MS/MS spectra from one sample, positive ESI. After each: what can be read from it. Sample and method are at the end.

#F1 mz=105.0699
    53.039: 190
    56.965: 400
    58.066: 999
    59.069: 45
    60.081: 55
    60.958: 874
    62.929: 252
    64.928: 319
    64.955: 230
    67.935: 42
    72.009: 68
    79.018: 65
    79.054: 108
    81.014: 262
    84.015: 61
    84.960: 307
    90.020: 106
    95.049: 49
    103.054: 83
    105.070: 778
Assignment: Best ion formula, uncertain: C8H9+. Much of the strong signal is not assigned to this ion. Retention time: 0.5 min.

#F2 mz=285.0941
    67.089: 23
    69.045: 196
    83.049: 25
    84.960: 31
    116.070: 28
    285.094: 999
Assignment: Small ions: 116.070 C5H10NO2+, 69.045 C3H5N2+. Candidate ion formulas, none certain: C9H13N6O5+ (70% of fragment height). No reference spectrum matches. Retention time: 0.4 min.

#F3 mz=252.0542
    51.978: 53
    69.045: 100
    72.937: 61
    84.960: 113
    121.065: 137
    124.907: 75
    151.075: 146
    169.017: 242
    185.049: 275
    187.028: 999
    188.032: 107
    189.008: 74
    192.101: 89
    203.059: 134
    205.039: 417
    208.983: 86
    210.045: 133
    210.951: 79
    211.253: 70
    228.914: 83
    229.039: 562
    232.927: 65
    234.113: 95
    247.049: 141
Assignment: Neutral losses: C2H2O to 210.045. Small ions: 69.045 C3H5N2+. No confident formula. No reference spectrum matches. Retention time: 0.7 min.

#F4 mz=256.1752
    69.045: 129
    84.960: 252
    89.060: 999 C4H9O2+ (piece *CCOCCO)
    98.975: 45
    111.082: 36
    116.986: 37
    130.086: 49
    133.086: 588 C6H13O3+ (piece *CCOCCOCCO)
    140.068: 45
    151.096: 34
    158.928: 66
    173.125: 31
    176.937: 35
    177.113: 62 C8H17O4+ (piece *CCOCCOCCOCCO)
    191.024: 39
    214.918: 44
    220.907: 33
    232.928: 77
    239.149: 464 C10H23O6+ (loss of NH3)
    250.939: 77
Assignment: [M+NH4]+ of C10H22O6, probably pentaethylene glycol, OCCOCCOCCOCCOCCO. Class: Organooxygen compounds. Retention time: 0.9 min.
Candidates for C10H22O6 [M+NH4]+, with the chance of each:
- pentaethylene glycol, OCCOCCOCCOCCOCCO (81%)
- other (19%)

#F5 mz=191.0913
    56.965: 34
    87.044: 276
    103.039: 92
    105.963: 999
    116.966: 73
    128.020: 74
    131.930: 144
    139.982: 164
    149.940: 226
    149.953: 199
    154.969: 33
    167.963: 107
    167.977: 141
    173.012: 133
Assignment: The ion is C8H15O5+. Another ion of the same compound would help confirm this. Much of the strong signal is not assigned to this ion. Retention time: 0.5 min.

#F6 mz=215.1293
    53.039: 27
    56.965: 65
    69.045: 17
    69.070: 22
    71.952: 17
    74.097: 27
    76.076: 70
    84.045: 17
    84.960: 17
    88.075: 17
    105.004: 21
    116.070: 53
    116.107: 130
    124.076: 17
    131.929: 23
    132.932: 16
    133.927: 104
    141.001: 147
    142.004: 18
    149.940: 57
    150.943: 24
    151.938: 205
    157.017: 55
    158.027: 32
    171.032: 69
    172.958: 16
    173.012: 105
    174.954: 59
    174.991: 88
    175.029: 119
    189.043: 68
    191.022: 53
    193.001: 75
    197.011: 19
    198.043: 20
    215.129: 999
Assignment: Small ions: 74.097 C4H12N+, 69.070 C5H9+, 69.045 C3H5N2+, 53.039 C4H5+. No confident formula. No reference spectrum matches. Retention time: 0.4 min.

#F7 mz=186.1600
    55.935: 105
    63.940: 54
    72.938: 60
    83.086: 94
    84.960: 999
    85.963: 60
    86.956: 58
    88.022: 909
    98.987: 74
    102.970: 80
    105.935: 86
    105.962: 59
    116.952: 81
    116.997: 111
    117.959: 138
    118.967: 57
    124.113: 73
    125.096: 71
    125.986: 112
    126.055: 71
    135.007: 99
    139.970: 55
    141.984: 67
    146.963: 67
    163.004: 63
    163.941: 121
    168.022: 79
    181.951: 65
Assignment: Small ions: 124.113 C8H14N+, 83.086 C6H11+. No confident formula. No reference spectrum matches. Retention time: 1.2 min.

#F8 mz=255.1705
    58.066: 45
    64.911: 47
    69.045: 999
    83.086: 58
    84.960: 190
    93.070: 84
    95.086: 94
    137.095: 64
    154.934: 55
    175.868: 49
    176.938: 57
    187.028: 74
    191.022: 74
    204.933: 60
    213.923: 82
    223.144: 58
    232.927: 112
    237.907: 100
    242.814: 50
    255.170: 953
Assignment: Small ions: 95.086 C7H11+, 93.070 C7H9+, 83.086 C6H11+, 69.045 C3H5N2+. Candidate ion formulas, none certain: C13H23N2O3+ (44% of fragment height). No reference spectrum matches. Retention time: 0.7 min.

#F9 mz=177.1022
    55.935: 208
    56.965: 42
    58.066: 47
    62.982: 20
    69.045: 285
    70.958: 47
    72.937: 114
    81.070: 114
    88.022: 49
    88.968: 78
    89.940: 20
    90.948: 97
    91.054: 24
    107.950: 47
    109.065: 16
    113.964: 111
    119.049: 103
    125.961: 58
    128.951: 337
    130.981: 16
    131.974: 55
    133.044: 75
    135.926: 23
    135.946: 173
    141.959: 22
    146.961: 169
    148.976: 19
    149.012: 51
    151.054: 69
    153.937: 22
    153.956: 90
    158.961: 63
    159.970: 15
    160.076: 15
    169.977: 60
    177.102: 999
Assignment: Best ion formula, uncertain: C10H13N2O+. Retention time: 0.5 min.

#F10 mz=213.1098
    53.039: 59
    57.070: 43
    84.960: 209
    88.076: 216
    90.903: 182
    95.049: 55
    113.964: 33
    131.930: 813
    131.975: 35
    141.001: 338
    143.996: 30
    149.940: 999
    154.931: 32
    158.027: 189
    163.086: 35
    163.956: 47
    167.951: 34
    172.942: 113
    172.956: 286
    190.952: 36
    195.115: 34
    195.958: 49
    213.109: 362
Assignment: Small ions: 88.076 C4H10NO+. No confident formula. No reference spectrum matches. Retention time: 0.6 min.

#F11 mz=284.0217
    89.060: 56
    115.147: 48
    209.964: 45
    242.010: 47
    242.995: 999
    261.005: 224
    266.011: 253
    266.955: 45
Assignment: Neutral losses: H2O to 266.011. Candidate ion formulas, none certain: C11H13Cl2NNaO2+ (64% of fragment height). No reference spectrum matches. Retention time: 0.8 min.

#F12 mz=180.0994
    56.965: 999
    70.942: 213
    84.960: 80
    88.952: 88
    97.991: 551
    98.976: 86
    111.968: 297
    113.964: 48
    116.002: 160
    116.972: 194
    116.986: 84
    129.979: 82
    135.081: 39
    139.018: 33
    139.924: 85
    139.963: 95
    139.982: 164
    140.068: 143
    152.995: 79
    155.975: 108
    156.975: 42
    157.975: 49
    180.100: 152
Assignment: Best ion formula, uncertain: C8H15NNaO2+. Another ion of the same compound would help confirm this. Much of the strong signal is not assigned to this ion. Retention time: 1.5 min.

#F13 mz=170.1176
    55.935: 80
    58.066: 76 C3H8N+ (loss of C6H8O2)
    67.055: 48 C5H7+ (loss of C4H9NO2)
    70.958: 81
    72.045: 92 C3H6NO+ (loss of C6H10O)
    72.937: 53
    81.070: 41 C6H9+ (loss of C3H7NO2)
    88.953: 78
    88.968: 134
    89.071: 125
    90.948: 38
    97.008: 58
    97.028: 724 C5H5O2+ (loss of C4H11N)
    97.065: 34
    98.096: 44 C6H12N+ (loss of C3H4O2)
    107.086: 585 C8H11+ (loss of CH5NO2)
    107.960: 123
    109.101: 188 C8H13+ (loss of CH3NO2)
    111.044: 58 C6H7O2+ (loss of C3H9N)
    111.984: 50
    113.964: 40
    120.024: 33
    125.096: 294 C8H13O+ (loss of CH3NO)
    128.951: 999
    130.008: 76
    135.080: 60 C9H11O+ (loss of H2O + NH3)
    146.961: 528
    146.981: 67
    148.019: 73
    153.091: 637 C9H13O2+ (loss of NH3)
    170.118: 145 C9H16NO2+ precursor
Assignment: The ion is C9H16NO2+. Retention time: 0.4 min.

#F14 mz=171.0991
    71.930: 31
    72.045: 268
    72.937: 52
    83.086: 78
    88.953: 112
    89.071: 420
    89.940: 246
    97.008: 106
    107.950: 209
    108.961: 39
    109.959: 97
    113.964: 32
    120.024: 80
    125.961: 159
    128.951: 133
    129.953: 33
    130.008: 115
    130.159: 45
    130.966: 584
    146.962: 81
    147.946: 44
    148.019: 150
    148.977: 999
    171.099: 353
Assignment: No confident formula. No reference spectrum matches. Retention time: 1.5 min.

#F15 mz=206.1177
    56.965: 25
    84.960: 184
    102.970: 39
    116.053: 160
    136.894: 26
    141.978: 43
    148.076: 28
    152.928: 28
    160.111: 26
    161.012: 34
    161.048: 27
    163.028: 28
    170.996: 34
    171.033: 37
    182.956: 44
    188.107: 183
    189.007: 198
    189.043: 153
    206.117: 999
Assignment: Best ion formula, uncertain: C12H16NO2+. Retention time: 0.5 min.

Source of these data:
Mass spectrometer: Q Exactive
Study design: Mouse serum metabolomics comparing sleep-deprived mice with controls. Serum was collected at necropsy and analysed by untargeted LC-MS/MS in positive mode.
Run type: blank
Method: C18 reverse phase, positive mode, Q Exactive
Project: ONR Primary - plasma
MassIVE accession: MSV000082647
